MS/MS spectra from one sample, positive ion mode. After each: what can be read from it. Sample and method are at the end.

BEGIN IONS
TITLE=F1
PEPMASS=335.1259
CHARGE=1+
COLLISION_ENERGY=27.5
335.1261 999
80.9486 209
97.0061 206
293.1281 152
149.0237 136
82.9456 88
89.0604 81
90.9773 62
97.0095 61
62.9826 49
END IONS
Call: Ion formula C19H20NaO4+; adduct and structure open. Another ion of the same compound would help confirm this. Retention time: 22.2 min.

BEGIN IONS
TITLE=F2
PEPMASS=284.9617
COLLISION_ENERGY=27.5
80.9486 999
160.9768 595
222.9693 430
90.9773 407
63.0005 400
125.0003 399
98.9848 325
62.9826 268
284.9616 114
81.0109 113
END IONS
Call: [M+H]+ of C6H12Cl3O4P: Tris(2-chloroethyl) phosphate, O=P(OCCCl)(OCCCl)OCCCl. The spectrum may be mixed. Retention time: 22.2 min.

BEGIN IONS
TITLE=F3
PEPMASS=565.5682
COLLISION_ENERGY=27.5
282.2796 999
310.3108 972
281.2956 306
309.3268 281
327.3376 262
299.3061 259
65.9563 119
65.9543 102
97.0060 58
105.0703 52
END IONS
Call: [M+H]+ of C36H72N2O2; probably N-[2-(hexadecanoylamino)ethyl]octadecanamide, CCCCCCCCCCCCCCCCCC(=O)NCCNC(=O)CCCCCCCCCCCCCCC or a near isomer. Retention time: 22.2 min.
Possible structures for C36H72N2O2 [M+H]+ (probability): N-[2-(hexadecanoylamino)ethyl]octadecanamide, CCCCCCCCCCCCCCCCCC(=O)NCCNC(=O)CCCCCCCCCCCCCCC (0.72); other (0.28)
Fragment ions: 105.0703 C8H9+; 281.2956 C18H37N2+; 282.2796 C18H36NO+; 299.3061 C18H39N2O+; 309.3268 C20H41N2+; 310.3108 C20H40NO+; 327.3376 C20H43N2O+

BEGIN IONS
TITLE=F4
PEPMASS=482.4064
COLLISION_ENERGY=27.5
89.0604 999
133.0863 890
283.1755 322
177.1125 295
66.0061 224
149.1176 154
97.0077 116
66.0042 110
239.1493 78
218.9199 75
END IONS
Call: C25H56NO7+; most likely C25H52O7 as [M+NH4]+. No structure assigned. Class: Organooxygen compounds. Retention time: 22.2 min.
Possible structures for C25H52O7 [M+NH4]+ (probability): CCCCCCCCCCCCCOCCOCCOCCOCCOCCOCCO (0.27); CCCCCCCCCCCC(C)OCCOCCOCCOCCOCCOCCO (in silico) (0.08); other (0.65)
Fragment ions: 149.1176 C7H17O3+; 239.1493 C10H23O6+; 283.1755 C12H27O7+

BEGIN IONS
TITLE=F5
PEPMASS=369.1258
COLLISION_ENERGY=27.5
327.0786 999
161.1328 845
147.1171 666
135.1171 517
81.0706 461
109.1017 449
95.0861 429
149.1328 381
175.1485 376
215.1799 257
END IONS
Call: [M+H]+ of C21H21O4P; a weak lead is 2-Isopropylphenyl diphenyl phosphate, CC(C)c1ccccc1OP(=O)(Oc1ccccc1)Oc1ccccc1 or something close to it. This scan alone may not settle the call. The spectrum may be mixed. Retention time: 22.2 min.
Possible structures for C21H21O4P [M+H]+ (probability): 2-Isopropylphenyl diphenyl phosphate, CC(C)c1ccccc1OP(=O)(Oc1ccccc1)Oc1ccccc1 (0.27); diphenyl (4-propan-2-ylphenyl) phosphate, CC(C)c1ccc(OP(=O)(Oc2ccccc2)Oc2ccccc2)cc1 (0.04); other (0.69)
Fragment ions: 81.0706 C6H9+; 95.0861 C7H11+; 109.1017 C8H13+; 135.1171 C10H15+; 147.1171 C11H15+; 149.1328 C11H17+; 161.1328 C12H17+; 327.0786 C18H16O4P+ (C3H6 lost)

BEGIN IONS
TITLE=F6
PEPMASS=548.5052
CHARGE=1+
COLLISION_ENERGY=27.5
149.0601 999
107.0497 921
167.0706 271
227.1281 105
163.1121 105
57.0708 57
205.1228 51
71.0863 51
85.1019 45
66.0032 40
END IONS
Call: [M+NH4]+ of C35H62O3; probably Irganox 1076, CCCCCCCCCCCCCCCCCCOC(=O)CCc1cc(C(C)(C)C)c(O)c(C(C)(C)C)c1 or a near isomer. Retention time: 22.2 min.
Possible structures for C35H62O3 [M+NH4]+ (probability): Irganox 1076, CCCCCCCCCCCCCCCCCCOC(=O)CCc1cc(C(C)(C)C)c(O)c(C(C)(C)C)c1 (0.83); other (0.17)
Fragment ions: 57.0708 C4H9+; 71.0863 C5H11+; 85.1019 C6H13+; 107.0497 C7H7O+; 149.0601 C9H9O2+; 163.1121 C11H15O+; 167.0706 C9H11O3+; 205.1228 C13H17O2+

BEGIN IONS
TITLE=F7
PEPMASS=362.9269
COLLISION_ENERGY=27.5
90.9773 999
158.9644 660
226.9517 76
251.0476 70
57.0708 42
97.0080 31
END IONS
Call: Reads as salt cluster ion (C5H5O10Na6+). Retention time: 22.2 min.

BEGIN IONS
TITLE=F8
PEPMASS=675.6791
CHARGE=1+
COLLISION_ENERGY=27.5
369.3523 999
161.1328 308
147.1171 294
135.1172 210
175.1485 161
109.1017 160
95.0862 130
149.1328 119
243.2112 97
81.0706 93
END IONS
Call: Small ions: 161.1328 C12H17+, 149.1328 C11H17+, 147.1171 C11H15+, 135.1172 C10H15+, 109.1017 C8H13+, 95.0862 C7H11+, 81.0706 C6H9+. Candidate ion formulas, none certain: C44H87N2O2+ (100% of fragment height); C49H87+ (100% of fragment height). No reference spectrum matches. Retention time: 22.2 min.

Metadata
Sample origin: Homo sapiens
Acquired on: Thermo Q Exactive Orbitrap
Study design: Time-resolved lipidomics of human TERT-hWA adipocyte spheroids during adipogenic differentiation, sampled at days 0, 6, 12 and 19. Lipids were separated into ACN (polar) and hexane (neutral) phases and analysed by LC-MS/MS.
Time: day 6
Method: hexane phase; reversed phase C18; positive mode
Strain: TERT-hWA
Extract: hexane phase
Material: Adipocyte spheroids
Treatment: adipogenic differentiation cocktail
Study: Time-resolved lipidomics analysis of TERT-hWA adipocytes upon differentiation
